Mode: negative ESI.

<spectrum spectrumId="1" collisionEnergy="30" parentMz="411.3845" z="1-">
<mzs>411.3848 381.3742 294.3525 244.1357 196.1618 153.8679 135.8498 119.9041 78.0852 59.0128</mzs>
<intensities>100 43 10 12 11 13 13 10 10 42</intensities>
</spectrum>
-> Ion formula probably C26H51O3-. Elutes at 10.5 min.

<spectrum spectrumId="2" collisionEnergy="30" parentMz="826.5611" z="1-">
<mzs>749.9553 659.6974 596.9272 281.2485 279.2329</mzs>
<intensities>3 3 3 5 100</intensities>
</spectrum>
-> A weak lead: PC 36:4, C44H80NO8P, [M+HCOO]-. Confidence 0.56. Elutes at 10.5 min.
Fragment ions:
- 279.2329 C18H31O2-
- 281.2485 C18H33O2-

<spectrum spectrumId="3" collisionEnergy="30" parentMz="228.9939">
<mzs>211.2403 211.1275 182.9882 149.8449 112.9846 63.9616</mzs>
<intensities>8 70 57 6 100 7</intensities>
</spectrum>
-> The ion is C4H3F6O4-. Class: Organooxygen compounds. This scan alone may not settle the call. Confidence 0.96. Elutes at 10.4 min.
Fragment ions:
- 112.9846 C2F3O2-
- 182.9882 C3HF6O2-

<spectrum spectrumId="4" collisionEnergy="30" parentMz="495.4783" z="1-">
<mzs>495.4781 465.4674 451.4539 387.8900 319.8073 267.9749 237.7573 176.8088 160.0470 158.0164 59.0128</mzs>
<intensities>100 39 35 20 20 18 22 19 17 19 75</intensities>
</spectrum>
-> The ion is C32H63O3-. This scan alone may not settle the call. Elutes at 10.4 min.

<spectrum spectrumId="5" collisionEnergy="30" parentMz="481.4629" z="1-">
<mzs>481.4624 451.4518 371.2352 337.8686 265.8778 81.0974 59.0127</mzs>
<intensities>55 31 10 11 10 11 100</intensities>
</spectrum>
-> Ion formula probably C31H61O3-. Elutes at 10.4 min.

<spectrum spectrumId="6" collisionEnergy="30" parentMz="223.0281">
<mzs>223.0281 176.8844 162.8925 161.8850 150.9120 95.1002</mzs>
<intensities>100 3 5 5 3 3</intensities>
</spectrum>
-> Reads as inorganic or metal-containing ion. Confidence 0.65. Elutes at 10.5 min.

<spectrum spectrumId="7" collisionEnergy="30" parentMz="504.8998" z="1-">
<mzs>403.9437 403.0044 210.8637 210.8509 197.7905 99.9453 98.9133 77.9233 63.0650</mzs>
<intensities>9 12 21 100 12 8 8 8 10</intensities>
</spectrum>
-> Reads as inorganic or metal-containing ion. Confidence 0.65. Elutes at 10.5 min.

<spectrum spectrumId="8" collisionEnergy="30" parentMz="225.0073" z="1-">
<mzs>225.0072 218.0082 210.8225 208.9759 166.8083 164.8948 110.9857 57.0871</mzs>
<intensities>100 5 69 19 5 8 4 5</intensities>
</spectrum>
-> Reads as inorganic or metal-containing ion. Confidence 0.65. Elutes at 10.4 min.

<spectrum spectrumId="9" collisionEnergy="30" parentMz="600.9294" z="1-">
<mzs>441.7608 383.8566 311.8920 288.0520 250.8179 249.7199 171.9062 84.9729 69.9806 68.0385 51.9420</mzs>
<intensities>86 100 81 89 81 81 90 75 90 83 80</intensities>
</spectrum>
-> Reads as inorganic or metal-containing ion. Confidence 0.65. Elutes at 10.4 min.

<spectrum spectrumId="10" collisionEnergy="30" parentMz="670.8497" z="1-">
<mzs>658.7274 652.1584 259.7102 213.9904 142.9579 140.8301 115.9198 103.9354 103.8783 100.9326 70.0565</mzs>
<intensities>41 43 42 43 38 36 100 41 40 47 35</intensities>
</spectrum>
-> Reads as inorganic or metal-containing ion. Confidence 0.65. Elutes at 10.4 min.

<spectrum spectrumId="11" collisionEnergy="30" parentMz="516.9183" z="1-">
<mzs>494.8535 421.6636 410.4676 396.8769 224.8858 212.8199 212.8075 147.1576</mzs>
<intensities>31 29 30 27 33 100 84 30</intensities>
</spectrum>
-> Reads as inorganic or metal-containing ion. Confidence 0.65. Elutes at 10.5 min.

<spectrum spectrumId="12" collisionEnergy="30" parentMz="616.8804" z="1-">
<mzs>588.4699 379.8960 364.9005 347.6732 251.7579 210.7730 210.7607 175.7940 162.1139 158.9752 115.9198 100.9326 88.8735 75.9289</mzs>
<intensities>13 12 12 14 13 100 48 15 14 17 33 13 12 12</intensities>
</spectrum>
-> Reads as inorganic or metal-containing ion. Confidence 0.65. Elutes at 10.5 min.

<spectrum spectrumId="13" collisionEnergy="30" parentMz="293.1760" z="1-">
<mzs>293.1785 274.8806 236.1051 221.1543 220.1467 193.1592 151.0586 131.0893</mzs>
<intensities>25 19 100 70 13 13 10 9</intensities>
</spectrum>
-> Tentatively CC(C)(C)C1=CC(O)(CCC(=O)O)C=C(C(C)(C)C)C1=O or a related isomer (C17H26O4, [M-H]-). Confidence 0.50. Elutes at 10.5 min.
Fragment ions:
- 193.1592 C13H21O-
- 220.1467 C14H20O2-•
- 221.1543 C14H21O2-
- 236.1051 C13H16O4-•
- 293.1785 C17H25O4- (precursor)
Structure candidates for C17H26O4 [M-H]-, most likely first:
- 0.33 CC(C)(C)C1=CC(O)(CCC(=O)O)C=C(C(C)(C)C)C1=O
- 0.10 2-(3,5-ditert-butyl-4-hydroxyphenoxy)propanoic acid, CC(Oc1cc(C(C)(C)C)c(O)c(C(C)(C)C)c1)C(=O)O
- 0.57 not listed

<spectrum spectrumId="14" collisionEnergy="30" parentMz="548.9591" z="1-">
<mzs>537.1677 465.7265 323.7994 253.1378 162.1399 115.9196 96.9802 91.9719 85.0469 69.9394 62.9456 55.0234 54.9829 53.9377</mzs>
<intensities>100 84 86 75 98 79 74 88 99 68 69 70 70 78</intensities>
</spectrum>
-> Reads as inorganic or metal-containing ion. Confidence 0.65. Elutes at 10.4 min.

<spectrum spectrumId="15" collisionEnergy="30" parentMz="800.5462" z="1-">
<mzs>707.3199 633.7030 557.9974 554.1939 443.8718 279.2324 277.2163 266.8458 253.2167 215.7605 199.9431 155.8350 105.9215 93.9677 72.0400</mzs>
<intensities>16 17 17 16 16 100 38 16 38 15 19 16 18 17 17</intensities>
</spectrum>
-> Ion formula probably C43H79NO10P-. Some main peaks are unassigned, so the spectrum may be mixed. Elutes at 10.4 min.

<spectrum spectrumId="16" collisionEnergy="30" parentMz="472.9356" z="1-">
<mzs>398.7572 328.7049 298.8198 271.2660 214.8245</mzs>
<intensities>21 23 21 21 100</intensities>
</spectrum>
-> Reads as inorganic or metal-containing ion. Confidence 0.65. The spectrum may be mixed. Elutes at 10.5 min.

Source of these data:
MS platform: Thermo Q Exactive HF-X Orbitrap
Sample: method: reversed phase C30, polarity switching; run type: pooled QC; sample source: Plasma VLDL Fraction; chromatography: Reversed phase; Thermo Accucore C30 (150 x 2.1 mm, 2.6 µm); material: Blood (plasma); sec fraction: QC Pool
Study: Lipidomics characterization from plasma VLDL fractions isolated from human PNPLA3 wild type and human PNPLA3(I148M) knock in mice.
